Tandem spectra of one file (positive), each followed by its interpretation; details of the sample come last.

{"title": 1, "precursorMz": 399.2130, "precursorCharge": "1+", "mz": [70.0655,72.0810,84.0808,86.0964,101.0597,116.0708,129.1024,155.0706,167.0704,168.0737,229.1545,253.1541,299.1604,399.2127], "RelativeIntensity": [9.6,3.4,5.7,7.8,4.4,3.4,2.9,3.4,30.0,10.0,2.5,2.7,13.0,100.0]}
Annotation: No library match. No formula scored well. Small ions: 155.0706 C8H11O3+, 129.1024 C6H13N2O+, 116.0708 C5H10NO2+, 101.0597 C5H9O2+, 86.0964 C5H12N+, 84.0808 C5H10N+, 72.0810 C4H10N+, 70.0655 C4H8N+. Possible markers: 86.0964 (leucine or isoleucine immonium), 84.0808 (lysine or pipecolate immonium), 70.0655 (proline immonium). Eluted at 1.9 min.

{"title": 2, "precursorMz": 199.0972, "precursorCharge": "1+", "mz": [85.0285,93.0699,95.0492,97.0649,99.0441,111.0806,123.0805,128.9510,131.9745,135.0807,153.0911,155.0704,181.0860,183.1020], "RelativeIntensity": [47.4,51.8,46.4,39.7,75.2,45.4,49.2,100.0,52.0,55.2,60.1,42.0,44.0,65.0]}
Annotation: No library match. No formula scored well. Neutral losses: H2O to 181.0860, CH2O2 to 153.0911, CH2O2 + H2O to 135.0807. Small ions: 155.0704 C8H11O3+, 135.0807 C9H11O+, 123.0805 C8H11O+, 111.0806 C7H11O+, 99.0441 C5H7O2+, 97.0649 C6H9O+, 95.0492 C6H7O+, 93.0699 C7H9+, 85.0285 C4H5O2+. Eluted at 2.0 min.

{"title": 3, "precursorMz": 309.1802, "precursorCharge": "1+", "mz": [70.0654,72.0811,84.0809,85.0648,86.0965,98.0602,120.0810,130.0865,144.0658,166.0864,184.1084,209.1541,227.1643,309.1811], "RelativeIntensity": [33.5,14.3,31.7,15.8,24.6,17.1,34.4,23.8,19.4,27.3,17.4,32.4,21.0,100.0], "ion": ["C4H8N+","C4H10N+","C5H10N+","C5H9O+","C5H12N+","C5H8NO+","C8H10N+","C6H12NO2+","C6H10NO3+","C9H12NO2+","","C13H21O2+","C13H23O3+","C16H25N2O4+ precursor"]}
Annotation: Tentative composition C16H25N2O4+. A better scan would help confirm this. Eluted at 2.0 min.

{"title": 4, "precursorMz": 283.1761, "precursorCharge": "1+", "mz": [70.0654,87.0442,89.0598,95.0491,107.0856,109.0649,133.0863,149.0965,165.1023,177.1123,211.1331,239.1489,265.1431,265.1549], "RelativeIntensity": [9.3,4.4,100.0,5.8,4.5,4.7,45.8,4.9,4.7,6.3,16.7,5.7,4.4,6.2], "ion": ["","C4H7O2+","C4H9O2+","C6H7O+","C8H11+","C7H9O+","C6H13O3+","C10H13O+","","C8H17O4+","C12H19O3+","C10H23O6+","",""]}
Annotation: C12H27O7+; most likely C12H26O7 as [M+H]+. No structure assigned. Eluted at 2.0 min.

{"title": 5, "precursorMz": 258.1700, "precursorCharge": "1+", "mz": [70.0654,86.0966,95.0491,98.0965,99.0441,99.0999,100.0758,101.0598,133.0322,143.1070,159.0917,195.1016,240.1229,241.1078], "RelativeIntensity": [13.5,13.3,11.0,100.0,16.3,13.8,13.8,16.4,12.3,17.4,33.8,12.2,24.3,12.0], "ion": ["C4H8N+","C5H12N+","C6H7O+","C6H12N+","C5H7O2+","","C5H10NO+","C5H9O2+","","C8H15O2+","","C11H15O3+","",""]}
Annotation: Tentative composition C13H24NO4+. Eluted at 2.0 min.

{"title": 6, "precursorMz": 328.2227, "precursorCharge": "1+", "mz": [70.0654,72.0810,84.0808,86.0965,89.0598,103.0391,116.0708,117.0741,185.1652,186.1687,187.1444,213.1601,215.1390], "RelativeIntensity": [19.6,26.0,3.6,55.9,4.3,4.5,100.0,5.5,50.7,5.0,8.5,21.9,3.3], "ion": ["C4H8N+","C4H10N+","","C5H12N+","","C4H7O3+","C5H10NO2+","","C10H21N2O+","","C9H19N2O2+","C11H21N2O2+",""]}
Annotation: [M+H]+ of C16H29N3O4; a weak lead is Leu-Val-Pro, CC(C)CC(N)C(=O)NC(C(=O)N1CCCC1C(=O)O)C(C)C or something close to it. Likely class: Carboxylic acids and derivatives. Eluted at 2.0 min.
Ranked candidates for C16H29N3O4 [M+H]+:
  0.10 Ile-Val-Pro, CCC(C)C(N)C(=O)NC(C(=O)N1CCCC1C(=O)O)C(C)C
  0.08 Val-Ile-Pro, CCC(C)C(NC(=O)C(N)C(C)C)C(=O)N1CCCC1C(=O)O
  0.06 Leu-Val-Pro, CC(C)CC(N)C(=O)NC(C(=O)N1CCCC1C(=O)O)C(C)C
  0.04 Val-Leu-Pro, CC(C)CC(NC(=O)C(N)C(C)C)C(=O)N1CCCC1C(=O)O
  0.72 something else

{"title": 7, "precursorMz": 253.1180, "precursorCharge": "1+", "mz": [70.0655,87.0441,101.0599,110.0715,152.0707,162.0550,190.0503,191.1181,208.0608,208.0967,235.1441,236.0914,236.1483,237.1232], "RelativeIntensity": [18.1,22.9,9.9,16.1,13.1,76.2,27.9,11.3,34.4,9.8,100.0,10.8,13.2,8.3], "ion": ["C4H8N+","C4H7O2+","C5H9O2+","","C8H10NO2+","C9H8NO2+","C10H8NO3+","C11H15N2O+","C10H10NO4+","C11H14NO3+","","C12H14NO4+","",""]}
Annotation: Ion formula C12H17N2O4+; adduct and structure open. Eluted at 2.0 min.

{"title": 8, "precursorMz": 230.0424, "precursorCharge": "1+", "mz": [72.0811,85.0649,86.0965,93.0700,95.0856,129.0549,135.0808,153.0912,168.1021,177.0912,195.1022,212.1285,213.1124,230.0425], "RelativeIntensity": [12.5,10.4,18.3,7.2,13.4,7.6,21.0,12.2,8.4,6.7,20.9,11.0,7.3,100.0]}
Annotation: Tentative composition C10H9NNaO4+. This ion alone may not settle the call. Eluted at 2.0 min.

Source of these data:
Organism or sample type: Homo sapiens
Mass spectrometer: Q Exactive
Study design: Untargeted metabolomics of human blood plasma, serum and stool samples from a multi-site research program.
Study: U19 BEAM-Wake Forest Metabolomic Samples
